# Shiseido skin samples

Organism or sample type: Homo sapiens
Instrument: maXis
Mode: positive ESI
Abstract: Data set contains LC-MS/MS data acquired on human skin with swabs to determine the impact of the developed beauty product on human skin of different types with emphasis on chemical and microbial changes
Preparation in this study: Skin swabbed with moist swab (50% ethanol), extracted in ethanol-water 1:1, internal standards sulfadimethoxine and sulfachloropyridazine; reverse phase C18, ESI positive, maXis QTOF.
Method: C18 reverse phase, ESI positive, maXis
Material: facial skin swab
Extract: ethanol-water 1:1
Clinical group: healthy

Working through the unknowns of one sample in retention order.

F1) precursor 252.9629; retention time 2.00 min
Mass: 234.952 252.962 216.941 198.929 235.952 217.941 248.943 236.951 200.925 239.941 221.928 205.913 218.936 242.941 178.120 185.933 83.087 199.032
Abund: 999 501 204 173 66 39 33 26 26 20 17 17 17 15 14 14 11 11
Reads as inorganic or metal-containing ion. (p = 0.80)

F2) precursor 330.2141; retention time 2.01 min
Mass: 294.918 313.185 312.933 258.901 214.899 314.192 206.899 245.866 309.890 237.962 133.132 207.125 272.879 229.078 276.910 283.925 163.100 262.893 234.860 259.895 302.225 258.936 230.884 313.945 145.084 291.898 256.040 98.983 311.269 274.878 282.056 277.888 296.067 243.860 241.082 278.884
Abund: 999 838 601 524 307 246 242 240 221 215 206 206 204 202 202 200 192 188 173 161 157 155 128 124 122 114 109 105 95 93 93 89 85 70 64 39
Precursor loses NH3 to 313.185.

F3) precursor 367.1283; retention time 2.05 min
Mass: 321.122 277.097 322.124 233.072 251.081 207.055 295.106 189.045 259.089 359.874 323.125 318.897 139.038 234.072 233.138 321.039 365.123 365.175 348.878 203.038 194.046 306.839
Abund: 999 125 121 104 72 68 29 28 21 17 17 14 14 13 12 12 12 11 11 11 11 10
Ranked ion formulas (unconfirmed): C20H19N2O5+ (79% of fragment height). If right, neutral C20H18N2O5, [M+H]+. Under C20H19N2O5+: assigned ions: 321.122 C19H17N2O3+, 277.097 C17H13N2O2+, 251.081 C15H11N2O2+, 233.072 C15H9N2O+, 207.055 C13H7N2O+. Precursor loses CH2O2 to 321.122.

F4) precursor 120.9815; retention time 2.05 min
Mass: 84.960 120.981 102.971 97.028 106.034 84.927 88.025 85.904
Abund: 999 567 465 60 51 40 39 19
Reads as inorganic or metal-containing ion. A better scan would help confirm this. (p = 0.76)

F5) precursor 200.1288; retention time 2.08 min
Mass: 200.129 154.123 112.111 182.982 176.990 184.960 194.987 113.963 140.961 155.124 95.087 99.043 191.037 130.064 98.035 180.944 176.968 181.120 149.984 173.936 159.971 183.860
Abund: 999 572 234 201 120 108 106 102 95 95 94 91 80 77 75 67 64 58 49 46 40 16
Fragment formulas: 154.123 C9H16NO+, 112.111 C7H14N+, 99.043 C5H7O2+, 95.087 C7H11+. Likely formula C10H17NO3 ([M+H]+, ion C10H18NO3+). (p = 0.89).
Possible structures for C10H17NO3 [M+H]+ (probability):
- 1-acetamido-4-methylcyclohexane-1-carboxylic acid, CC(=O)NC1(C(=O)O)CCC(C)CC1 18%
- not listed 82%

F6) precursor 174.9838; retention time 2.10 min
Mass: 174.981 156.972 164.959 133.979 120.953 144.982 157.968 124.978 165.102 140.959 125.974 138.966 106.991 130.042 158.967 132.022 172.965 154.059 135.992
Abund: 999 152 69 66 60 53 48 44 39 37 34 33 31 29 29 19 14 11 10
Reads as inorganic or metal-containing ion. A better scan would help confirm this. (p = 0.78)

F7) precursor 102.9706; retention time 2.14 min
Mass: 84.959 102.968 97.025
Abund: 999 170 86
Reads as inorganic or metal-containing ion. A better scan would help confirm this. (p = 0.78)

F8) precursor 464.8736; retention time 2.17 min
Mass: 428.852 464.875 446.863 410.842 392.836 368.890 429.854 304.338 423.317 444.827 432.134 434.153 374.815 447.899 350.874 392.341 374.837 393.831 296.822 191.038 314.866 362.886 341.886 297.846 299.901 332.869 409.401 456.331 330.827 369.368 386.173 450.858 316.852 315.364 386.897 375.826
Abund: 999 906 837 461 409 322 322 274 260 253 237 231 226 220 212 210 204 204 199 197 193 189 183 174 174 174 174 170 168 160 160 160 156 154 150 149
Precursor loses H2O to 446.863, 2 H2O to 428.852, 3 H2O to 410.842.

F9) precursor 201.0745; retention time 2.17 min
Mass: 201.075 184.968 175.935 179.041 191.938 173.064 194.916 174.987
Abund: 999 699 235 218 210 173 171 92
Reads as inorganic or metal-containing ion. A better scan would help confirm this. (p = 0.77)

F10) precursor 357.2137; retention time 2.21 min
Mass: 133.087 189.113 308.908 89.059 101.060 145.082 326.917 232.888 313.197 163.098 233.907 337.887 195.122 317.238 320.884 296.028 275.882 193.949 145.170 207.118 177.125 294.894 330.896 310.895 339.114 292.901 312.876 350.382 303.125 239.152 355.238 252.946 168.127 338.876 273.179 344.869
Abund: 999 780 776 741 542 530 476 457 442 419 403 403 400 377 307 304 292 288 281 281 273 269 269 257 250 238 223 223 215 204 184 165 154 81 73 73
Best ion formula, uncertain: C15H33O9+. A better scan would help confirm this.

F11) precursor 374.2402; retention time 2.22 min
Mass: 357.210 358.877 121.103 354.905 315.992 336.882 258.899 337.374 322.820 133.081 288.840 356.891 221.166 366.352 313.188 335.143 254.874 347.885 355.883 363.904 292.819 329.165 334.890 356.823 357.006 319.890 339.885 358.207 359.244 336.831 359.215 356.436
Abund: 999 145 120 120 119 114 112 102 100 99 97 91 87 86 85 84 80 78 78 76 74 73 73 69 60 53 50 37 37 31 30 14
Likely formula C15H32O9 ([M+NH4]+, ion C15H36NO9+). A better scan would help confirm this. (p = 0.91).
Possible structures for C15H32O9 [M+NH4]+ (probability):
- OCCOCCOCCOCCOCC(O)COCCOCCO (in silico) 5%
- 1,3-bis[2-[2-(2-hydroxyethoxy)ethoxy]ethoxy]propan-2-ol, OCCOCCOCCOCC(O)COCCOCCOCCO 5%
- OCCOCCOCCOCCOCCOCC(O)COCCO (in silico) 3%
- not listed 87%

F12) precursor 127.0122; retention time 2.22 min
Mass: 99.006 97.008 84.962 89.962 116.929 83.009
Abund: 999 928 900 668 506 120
Reads as inorganic or metal-containing ion. A better scan would help confirm this. (p = 0.65)

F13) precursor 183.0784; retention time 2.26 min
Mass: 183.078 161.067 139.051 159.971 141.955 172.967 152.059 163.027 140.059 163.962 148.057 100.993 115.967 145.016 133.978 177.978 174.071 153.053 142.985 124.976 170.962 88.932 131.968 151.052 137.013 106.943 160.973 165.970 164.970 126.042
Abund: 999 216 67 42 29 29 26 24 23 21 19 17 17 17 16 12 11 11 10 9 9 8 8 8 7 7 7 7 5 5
Reads as inorganic or metal-containing ion. A better scan would help confirm this. (p = 0.78)

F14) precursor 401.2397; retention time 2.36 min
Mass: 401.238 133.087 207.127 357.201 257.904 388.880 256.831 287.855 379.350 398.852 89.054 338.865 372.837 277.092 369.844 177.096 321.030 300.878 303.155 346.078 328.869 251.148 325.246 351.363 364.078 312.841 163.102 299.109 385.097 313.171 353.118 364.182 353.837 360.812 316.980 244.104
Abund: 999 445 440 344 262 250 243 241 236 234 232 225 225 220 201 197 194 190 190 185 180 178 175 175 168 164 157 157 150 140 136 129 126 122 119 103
Best ion formula, uncertain: C17H37O10+. A better scan would help confirm this. Some main peaks are unassigned, so the spectrum may be mixed.

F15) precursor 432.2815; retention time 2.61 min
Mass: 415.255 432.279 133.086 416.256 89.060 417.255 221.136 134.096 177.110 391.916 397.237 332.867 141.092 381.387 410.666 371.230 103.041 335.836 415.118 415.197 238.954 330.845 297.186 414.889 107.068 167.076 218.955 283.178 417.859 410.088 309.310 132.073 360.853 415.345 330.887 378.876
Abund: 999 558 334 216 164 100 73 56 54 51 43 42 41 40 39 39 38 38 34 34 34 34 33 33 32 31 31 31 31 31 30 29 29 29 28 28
[M+NH4]+ of C18H38O10, probably Nonaethylene glycol, OCCOCCOCCOCCOCCOCCOCCOCCOCCO. (p = 0.82).
Possible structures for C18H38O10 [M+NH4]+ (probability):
- Nonaethylene glycol, OCCOCCOCCOCCOCCOCCOCCOCCOCCO 82%
- not listed 18%
